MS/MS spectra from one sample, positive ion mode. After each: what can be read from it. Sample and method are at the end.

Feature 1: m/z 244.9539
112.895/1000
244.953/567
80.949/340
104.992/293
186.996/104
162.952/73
Reads as inorganic or metal-containing ion. Confidence 0.80. Retention 0.4 min.

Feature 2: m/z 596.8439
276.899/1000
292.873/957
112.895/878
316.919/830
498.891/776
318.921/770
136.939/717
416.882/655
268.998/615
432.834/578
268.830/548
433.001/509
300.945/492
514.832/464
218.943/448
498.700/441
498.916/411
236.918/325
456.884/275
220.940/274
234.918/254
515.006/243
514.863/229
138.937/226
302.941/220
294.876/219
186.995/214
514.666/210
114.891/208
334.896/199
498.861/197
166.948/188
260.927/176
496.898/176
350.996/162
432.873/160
Reads as inorganic or metal-containing ion. Confidence 0.80. Retention 0.4 min.

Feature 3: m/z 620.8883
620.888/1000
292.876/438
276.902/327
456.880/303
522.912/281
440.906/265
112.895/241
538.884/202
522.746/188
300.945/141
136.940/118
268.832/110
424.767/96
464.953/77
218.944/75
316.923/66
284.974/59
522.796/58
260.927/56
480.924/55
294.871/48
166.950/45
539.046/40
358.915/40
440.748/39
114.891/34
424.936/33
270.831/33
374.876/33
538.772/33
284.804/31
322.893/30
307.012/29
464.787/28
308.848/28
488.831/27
Reads as inorganic or metal-containing ion. Confidence 0.80. Retention 0.4 min.

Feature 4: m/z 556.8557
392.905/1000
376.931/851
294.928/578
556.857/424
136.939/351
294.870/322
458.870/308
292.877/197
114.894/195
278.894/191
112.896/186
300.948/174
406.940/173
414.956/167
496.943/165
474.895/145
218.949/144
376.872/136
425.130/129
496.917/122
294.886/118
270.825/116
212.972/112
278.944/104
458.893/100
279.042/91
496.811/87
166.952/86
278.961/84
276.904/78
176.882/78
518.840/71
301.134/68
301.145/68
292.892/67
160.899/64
Reads as inorganic or metal-containing ion. Confidence 0.80. Retention 0.5 min.

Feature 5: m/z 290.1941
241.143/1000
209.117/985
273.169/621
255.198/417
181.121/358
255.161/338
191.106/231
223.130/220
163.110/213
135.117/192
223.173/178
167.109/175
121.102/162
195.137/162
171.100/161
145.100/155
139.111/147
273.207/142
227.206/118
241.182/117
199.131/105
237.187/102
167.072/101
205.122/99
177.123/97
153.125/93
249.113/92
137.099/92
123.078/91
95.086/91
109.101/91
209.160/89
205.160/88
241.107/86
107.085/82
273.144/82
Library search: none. Ranked ion formulas (unconfirmed): C14H28NO5+ (score 0.63, explains 57%). If C14H28NO5+: peaks explained: 273.169 C14H25O5+, 255.161 C14H23O4+, 241.143 C13H21O4+, 209.117 C12H17O3+, 205.122 C13H17O2+, 195.137 C12H19O2+, 191.106 C12H15O2+, 145.100 C11H13+, 139.111 C9H15O+, 135.117 C10H15+, 121.102 C9H13+, 109.101 C8H13+, 107.085 C8H11+, 95.086 C7H11+. Precursor loses NH3 to 273.169, C3H9NO2 to 199.131. Retention 0.5 min.

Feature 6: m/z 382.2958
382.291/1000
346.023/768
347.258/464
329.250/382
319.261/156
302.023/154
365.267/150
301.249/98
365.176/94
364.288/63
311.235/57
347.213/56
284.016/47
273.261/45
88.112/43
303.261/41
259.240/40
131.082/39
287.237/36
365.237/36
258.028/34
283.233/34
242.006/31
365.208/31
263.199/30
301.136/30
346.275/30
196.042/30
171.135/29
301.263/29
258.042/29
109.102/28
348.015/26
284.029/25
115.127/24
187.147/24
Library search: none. Formula: undetermined. Precursor loses H2O + NH3 to 347.258. By mass alone: 88.112 C5H14N+. Retention 0.7 min.

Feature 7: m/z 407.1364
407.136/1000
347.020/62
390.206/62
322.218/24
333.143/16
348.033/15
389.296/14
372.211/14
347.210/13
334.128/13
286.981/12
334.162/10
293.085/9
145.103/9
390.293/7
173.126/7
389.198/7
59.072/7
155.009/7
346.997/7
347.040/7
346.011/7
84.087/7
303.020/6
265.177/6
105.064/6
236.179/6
Best ion formula, uncertain: C21H24KN2O4+. This ion alone may not settle the call. Retention 0.8 min.

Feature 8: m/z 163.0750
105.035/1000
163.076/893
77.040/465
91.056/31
Best ion formula, uncertain: C10H11O2+. This spectrum alone may not be enough to confirm it. Confidence 0.81. Retention 0.9 min.
Peak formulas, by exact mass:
  163.076 = C10H11O2+ (precursor)
  105.035 = C7H5O+
Chance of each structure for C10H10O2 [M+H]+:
  Allyl benzoate, C=CCOC(=O)c1ccccc1: 0.23
  Benzoylacetone, CC(=O)CC(=O)c1ccccc1: 0.05
  cyclopropyl benzoate, O=C(OC1CC1)c1ccccc1: 0.03
  not listed: 0.69

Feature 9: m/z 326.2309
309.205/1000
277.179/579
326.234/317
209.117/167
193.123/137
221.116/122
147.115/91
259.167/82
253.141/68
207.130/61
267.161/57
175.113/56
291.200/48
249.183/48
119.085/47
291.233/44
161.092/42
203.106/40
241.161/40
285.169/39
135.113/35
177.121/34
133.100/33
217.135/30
Likely formula C18H28O4 ([M+NH4]+, ion C18H32NO4+). This scan alone may not settle the call. Confidence 0.81. Retention 1.1 min.
Peak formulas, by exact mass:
  326.234 = C18H32NO4+ (precursor)
  309.205 = C18H29O4+
  277.179 = C17H25O3+
  209.117 = C12H17O3+
  193.123 = C12H17O2+
  175.113 = C12H15O+
  119.085 = C9H11+

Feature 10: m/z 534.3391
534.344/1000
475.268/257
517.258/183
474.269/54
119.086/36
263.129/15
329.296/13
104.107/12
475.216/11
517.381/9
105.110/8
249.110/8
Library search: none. Formula: undetermined. Precursor loses C3H9N to 475.268. By mass alone: 119.086 C9H11+. Retention 1.9 min.

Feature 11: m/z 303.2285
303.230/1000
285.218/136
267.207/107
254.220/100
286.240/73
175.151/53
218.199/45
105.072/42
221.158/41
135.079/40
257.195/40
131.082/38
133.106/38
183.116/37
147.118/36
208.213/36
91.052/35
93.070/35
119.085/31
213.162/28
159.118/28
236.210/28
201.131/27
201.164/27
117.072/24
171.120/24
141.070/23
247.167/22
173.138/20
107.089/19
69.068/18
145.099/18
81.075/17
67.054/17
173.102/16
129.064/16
Best ion formula, uncertain: C18H32NaO2+. This ion alone may not settle the call. Retention 2.0 min.

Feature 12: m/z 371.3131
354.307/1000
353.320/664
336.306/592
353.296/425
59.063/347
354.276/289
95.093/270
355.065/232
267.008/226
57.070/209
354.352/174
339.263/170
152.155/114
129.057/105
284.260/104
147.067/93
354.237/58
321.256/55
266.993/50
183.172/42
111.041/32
Best ion formula, uncertain: C22H43O4+. This scan alone may not settle the call. Retention 2.2 min.

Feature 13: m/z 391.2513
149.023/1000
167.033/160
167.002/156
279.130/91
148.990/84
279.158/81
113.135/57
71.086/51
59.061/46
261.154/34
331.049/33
Best ion formula, uncertain: C20H39O5S+. This spectrum alone may not be enough to confirm it. Retention 2.2 min.

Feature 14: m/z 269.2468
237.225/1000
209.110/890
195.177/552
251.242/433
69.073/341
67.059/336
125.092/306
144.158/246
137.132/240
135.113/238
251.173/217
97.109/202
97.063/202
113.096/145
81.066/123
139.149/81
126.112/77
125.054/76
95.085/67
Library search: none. Formula: undetermined. By mass alone: 139.149 C10H19+, 137.132 C10H17+, 95.085 C7H11+. Retention 2.3 min.

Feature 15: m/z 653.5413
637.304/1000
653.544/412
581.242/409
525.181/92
Best ion formula, uncertain: C38H73N2O6+. This ion alone may not settle the call. Some main peaks are unassigned, so the spectrum may be mixed. Retention 2.5 min.

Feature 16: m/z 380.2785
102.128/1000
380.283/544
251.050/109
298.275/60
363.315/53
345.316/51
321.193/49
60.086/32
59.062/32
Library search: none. Ranked ion formulas (unconfirmed): C22H38NO4+ (score 0.50, explains 53%). By mass alone: 102.128 C6H16N+. Retention 2.8 min.

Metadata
Run type: pooled QC
Method: positive mode QTOF lipidomics
Title: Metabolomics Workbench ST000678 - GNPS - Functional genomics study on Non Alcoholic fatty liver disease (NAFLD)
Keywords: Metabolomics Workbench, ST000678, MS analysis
